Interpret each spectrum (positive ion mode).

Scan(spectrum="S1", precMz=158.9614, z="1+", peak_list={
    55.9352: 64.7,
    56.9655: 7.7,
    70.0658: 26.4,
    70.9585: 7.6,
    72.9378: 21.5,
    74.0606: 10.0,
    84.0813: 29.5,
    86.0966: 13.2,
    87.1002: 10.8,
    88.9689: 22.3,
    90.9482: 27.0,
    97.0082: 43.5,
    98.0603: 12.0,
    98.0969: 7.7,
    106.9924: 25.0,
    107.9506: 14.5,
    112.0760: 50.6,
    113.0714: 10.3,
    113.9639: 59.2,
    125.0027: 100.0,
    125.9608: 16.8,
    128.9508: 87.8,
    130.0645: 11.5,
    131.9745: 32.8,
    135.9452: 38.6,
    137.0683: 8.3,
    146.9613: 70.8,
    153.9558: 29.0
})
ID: Probably not a sample metabolite as such: iron adduct ion, FeC3H5NO3+. Confidence 0.97. Retention 0.6 min.

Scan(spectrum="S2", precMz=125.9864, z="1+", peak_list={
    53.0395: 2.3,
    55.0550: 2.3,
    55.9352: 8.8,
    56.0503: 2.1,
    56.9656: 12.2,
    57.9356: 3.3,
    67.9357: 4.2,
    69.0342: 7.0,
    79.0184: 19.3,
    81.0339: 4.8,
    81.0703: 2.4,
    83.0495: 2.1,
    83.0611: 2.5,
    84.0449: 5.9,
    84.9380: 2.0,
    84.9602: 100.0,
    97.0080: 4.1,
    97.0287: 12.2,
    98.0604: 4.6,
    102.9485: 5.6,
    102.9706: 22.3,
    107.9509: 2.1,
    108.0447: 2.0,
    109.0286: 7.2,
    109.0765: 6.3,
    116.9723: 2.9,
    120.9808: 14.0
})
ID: Probably not a sample metabolite as such: calcium adduct ion, CaC3H4NO2+. Confidence 0.65. Retention 0.6 min.

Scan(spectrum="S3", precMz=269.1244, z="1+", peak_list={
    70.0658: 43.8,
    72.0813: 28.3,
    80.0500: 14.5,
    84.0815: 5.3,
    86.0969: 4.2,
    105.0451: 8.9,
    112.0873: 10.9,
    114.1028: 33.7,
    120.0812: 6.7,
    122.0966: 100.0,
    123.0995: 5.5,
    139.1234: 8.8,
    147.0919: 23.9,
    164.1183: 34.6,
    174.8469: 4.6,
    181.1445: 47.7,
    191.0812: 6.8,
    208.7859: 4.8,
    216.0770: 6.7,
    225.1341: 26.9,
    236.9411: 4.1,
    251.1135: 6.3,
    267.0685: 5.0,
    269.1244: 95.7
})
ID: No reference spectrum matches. No formula scored well. Neutral losses: CO2 to 225.1341. Fragments with one fitting formula: 164.1183 C9H14N3+, 147.0919 C9H11N2+, 139.1234 C8H15N2+, 122.0966 C8H12N+, 114.1028 C5H12N3+, 112.0873 C5H10N3+, 105.0451 C6H5N2+, 80.0500 C5H6N+, 72.0813 C4H10N+. Retention 0.7 min.

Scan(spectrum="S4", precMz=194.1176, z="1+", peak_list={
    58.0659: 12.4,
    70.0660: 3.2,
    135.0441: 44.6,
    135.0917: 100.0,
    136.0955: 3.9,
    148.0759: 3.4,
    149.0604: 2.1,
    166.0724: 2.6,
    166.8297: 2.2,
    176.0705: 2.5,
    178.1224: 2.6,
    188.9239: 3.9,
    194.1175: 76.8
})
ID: Tentative composition C11H16NO2+. Retention 0.7 min.

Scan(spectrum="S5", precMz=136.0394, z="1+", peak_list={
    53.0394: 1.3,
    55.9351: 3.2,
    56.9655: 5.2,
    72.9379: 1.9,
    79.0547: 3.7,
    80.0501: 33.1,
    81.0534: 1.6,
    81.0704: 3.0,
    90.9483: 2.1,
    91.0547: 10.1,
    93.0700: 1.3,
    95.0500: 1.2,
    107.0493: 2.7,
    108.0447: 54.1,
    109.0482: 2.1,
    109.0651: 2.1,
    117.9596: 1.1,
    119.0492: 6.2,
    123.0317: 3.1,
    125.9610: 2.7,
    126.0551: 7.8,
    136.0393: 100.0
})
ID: [M+H-H2O]+ of C7H7NO3, probably 5-Aminosalicylic acid, Nc1ccc(O)c(C(=O)O)c1. Likely class: Benzene and substituted derivatives. Confidence 0.89. Retention 0.7 min.
Possible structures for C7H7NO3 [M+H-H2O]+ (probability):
- 5-Aminosalicylic acid, Nc1ccc(O)c(C(=O)O)c1, p=0.89
- none of these, p=0.11
Peak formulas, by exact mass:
- 136.0393 precursor
- 108.0447 C6H6NO+
- 80.0501 C5H6N+

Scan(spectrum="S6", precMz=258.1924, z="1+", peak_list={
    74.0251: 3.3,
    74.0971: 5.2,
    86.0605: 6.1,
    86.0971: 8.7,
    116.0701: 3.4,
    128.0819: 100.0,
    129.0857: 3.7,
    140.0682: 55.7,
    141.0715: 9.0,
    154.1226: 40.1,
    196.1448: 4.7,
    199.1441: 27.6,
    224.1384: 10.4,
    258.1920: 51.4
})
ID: Ion C11H24N5O2+, likely [M+H]+ of C11H23N5O2; structure open. Likely class: Carboxylic acids and derivatives. Confidence 0.85. Retention 0.7 min.
Possible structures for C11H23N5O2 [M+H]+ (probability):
- CC(C)CC(NC(=O)CCCN=C(N)N)C(N)=O (in silico), p=0.12
- CCC(C)C(NC(=O)CCCN=C(N)N)C(N)=O (in silico), p=0.05
- none of these, p=0.83
Peak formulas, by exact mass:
- 258.1920 precursor
- 199.1441 C10H19N2O2+
- 196.1448 C10H18N3O+
- 154.1226 C9H16NO+
- 128.0819 C5H10N3O+
- 86.0971 C5H12N+
- 86.0605 C4H8NO+
- 74.0971 C4H12N+

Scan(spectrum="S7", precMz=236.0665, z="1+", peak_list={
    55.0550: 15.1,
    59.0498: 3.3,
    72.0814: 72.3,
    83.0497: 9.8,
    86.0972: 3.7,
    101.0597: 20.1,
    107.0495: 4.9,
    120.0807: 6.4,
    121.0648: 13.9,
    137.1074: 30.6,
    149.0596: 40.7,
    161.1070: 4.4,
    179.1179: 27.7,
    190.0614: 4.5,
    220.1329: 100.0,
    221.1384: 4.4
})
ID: Ion formula C10H10N3O4+; adduct and structure open. This scan alone may not settle the call. Retention 0.7 min.

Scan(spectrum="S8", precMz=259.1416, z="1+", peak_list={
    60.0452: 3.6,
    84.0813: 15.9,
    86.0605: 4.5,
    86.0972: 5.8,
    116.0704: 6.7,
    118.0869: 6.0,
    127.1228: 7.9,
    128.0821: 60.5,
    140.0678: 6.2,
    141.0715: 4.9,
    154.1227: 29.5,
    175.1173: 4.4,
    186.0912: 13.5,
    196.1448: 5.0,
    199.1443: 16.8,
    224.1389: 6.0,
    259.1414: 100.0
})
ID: Ion C13H20N2NaO2+, likely [M+Na]+ of C13H20N2O2; structure open. Another ion of the same compound would help confirm this. Confidence 0.91. Retention 0.8 min.
Peak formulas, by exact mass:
- 259.1414 precursor
- 199.1443 C10H19N2O2+
- 186.0912 C12H12NO+
- 154.1227 C9H16NO+
- 140.0678 C5H11NNaO2+
- 127.1228 C7H15N2+
- 118.0869 C5H12NO2+
- 116.0704 C5H10NO2+
- 86.0972 C5H12N+
- 86.0605 C4H8NO+
- 84.0813 C5H10N+
- 60.0452 C2H6NO+

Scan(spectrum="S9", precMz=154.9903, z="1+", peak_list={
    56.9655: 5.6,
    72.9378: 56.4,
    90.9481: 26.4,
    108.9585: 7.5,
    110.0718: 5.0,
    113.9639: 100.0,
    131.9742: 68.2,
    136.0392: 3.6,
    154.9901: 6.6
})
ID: Reads as inorganic or metal-containing ion. Confidence 0.80. Retention 0.8 min.

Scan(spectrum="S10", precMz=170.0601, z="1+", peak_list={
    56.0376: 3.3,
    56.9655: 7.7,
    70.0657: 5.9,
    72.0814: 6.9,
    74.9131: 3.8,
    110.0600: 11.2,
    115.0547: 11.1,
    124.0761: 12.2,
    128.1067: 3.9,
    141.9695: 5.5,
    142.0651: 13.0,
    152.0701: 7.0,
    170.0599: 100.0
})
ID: [M+H-H2O]+ of C11H9NO2; a weak lead is Indoleacrylic acid, O=C(O)C=Cc1c[nH]c2ccccc12 or something close to it. Retention 0.8 min.

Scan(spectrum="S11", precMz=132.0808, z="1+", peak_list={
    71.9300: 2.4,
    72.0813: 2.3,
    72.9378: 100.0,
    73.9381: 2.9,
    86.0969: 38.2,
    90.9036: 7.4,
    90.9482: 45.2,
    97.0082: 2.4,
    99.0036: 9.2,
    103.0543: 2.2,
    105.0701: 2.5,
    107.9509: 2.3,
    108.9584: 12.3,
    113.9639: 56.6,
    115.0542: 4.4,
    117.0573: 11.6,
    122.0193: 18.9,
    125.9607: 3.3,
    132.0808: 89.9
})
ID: Tentative composition C9H10N+. Much of the strong signal is not assigned to this ion. Retention 0.9 min.

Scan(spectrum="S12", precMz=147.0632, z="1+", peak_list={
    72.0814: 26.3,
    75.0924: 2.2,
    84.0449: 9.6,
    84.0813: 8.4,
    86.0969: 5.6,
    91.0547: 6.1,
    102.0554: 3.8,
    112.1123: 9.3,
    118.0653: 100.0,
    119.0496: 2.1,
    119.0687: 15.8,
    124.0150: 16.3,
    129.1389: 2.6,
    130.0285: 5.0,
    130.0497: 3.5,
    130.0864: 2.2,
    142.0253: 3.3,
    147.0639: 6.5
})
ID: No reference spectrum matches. No formula scored well. Retention 0.9 min.

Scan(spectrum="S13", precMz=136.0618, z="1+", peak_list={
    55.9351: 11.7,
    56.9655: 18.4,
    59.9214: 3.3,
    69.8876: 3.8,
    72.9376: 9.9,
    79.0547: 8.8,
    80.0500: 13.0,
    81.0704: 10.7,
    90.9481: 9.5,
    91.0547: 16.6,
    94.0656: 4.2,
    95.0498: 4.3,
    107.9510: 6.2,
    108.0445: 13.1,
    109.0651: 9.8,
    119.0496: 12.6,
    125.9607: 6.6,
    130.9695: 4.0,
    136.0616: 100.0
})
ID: Tentative composition C5H6N5+. This scan alone may not settle the call. Retention 0.9 min.

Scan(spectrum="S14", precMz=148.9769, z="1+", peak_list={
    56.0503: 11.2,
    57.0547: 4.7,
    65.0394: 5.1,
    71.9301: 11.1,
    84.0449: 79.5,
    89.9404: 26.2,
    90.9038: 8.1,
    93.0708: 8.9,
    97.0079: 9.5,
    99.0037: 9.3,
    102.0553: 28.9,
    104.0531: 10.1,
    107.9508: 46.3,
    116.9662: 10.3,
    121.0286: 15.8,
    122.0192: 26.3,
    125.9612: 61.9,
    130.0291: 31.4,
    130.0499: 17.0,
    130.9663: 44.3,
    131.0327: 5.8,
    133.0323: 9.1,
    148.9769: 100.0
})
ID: Probably not a sample metabolite as such: iron adduct ion, FeC2H7NO3+. Confidence 0.97. Retention 0.9 min.

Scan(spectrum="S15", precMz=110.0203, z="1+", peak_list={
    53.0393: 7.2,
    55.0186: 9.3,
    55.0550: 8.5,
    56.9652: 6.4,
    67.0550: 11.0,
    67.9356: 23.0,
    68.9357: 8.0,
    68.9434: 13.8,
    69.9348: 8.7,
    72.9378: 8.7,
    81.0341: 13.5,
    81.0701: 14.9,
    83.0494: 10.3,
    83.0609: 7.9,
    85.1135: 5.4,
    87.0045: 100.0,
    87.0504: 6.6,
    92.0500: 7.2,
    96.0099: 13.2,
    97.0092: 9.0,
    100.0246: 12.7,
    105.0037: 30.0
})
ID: Probably not a sample metabolite as such: magnesium adduct ion, MgC2H4N3O+. This scan alone may not settle the call. Confidence 0.89. Retention 0.9 min.

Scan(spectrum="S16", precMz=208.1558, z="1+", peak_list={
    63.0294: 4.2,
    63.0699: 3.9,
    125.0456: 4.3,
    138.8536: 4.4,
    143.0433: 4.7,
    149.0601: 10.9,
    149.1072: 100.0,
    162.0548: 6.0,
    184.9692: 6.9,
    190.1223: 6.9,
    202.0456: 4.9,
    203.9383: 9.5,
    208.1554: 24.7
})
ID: Ion C10H18N5+, likely [M+H]+ of C10H17N5; structure open. This scan alone may not settle the call. Confidence 0.82. Retention 1.0 min.
Peak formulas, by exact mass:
- 208.1554 precursor
- 149.1072 C9H13N2+

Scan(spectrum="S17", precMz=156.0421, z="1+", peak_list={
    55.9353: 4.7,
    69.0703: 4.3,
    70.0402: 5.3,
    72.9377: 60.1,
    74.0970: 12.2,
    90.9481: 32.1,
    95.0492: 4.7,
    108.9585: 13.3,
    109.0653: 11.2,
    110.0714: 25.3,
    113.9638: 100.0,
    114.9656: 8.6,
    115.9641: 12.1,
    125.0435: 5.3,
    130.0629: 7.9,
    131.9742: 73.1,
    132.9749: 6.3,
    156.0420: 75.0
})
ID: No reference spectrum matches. No formula scored well. Fragments with one fitting formula: 70.0402 C2H4N3+. Retention 1.0 min.

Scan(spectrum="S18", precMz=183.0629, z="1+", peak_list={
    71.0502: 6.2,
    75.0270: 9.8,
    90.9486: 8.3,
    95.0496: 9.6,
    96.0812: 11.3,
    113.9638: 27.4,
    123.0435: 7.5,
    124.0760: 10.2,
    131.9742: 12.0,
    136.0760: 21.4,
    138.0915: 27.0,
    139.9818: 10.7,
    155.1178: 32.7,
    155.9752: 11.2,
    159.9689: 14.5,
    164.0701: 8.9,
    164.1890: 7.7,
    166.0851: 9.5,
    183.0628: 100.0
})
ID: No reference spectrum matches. No formula scored well. Retention 1.0 min.

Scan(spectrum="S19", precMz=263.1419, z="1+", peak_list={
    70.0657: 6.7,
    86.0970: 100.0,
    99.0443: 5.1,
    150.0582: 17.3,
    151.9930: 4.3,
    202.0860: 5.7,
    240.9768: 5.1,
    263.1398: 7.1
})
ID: Ion C11H23N2O3S+, likely [M+H]+ of C11H22N2O3S; structure open. Likely class: Carboxylic acids and derivatives. Confidence 0.91. Retention 1.1 min.
Possible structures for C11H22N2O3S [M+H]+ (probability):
- Leu-met, CSCCC(NC(=O)C(N)CC(C)C)C(=O)O, p=0.17
- H-Ile-Met-OH, CCC(C)C(N)C(=O)NC(CCSC)C(=O)O, p=0.07
- none of these, p=0.76
Peak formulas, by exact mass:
- 263.1398 precursor
- 150.0582 C5H12NO2S+
- 99.0443 C5H7O2+
- 86.0970 C5H12N+
- 70.0657 C4H8N+

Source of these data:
Organism or sample type: Rattus norvegicus
Acquired on: Q Exactive
Sample metadata: treatment: prebiotic diet (GOS and polydextrose); material: feces; method: C18 reverse phase, positive mode, Q Exactive; latitude and longitude as deposited: 42.06 N, 87.67 W; time: time point 3; extract: methanol-water methanol-water (1:1); sleep: ad libitum; strain: Sprague Dawley
Project: ONR Primary - Stool and Plasma
